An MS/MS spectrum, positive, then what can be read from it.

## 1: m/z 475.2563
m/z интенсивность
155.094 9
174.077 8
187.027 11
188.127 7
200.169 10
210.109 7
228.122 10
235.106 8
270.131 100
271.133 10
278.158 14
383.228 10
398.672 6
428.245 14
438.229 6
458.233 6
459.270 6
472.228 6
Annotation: Ranked ion formulas (unconfirmed): C24H35N4O6+ 0.18. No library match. Observed at 2.4 min.

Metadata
Source: Homo sapiens
MS platform: maXis
Preparation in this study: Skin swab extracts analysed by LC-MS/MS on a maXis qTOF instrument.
Run details: material: skin swab extract
Study: skin swabs
Tags: skin swabs, lesions
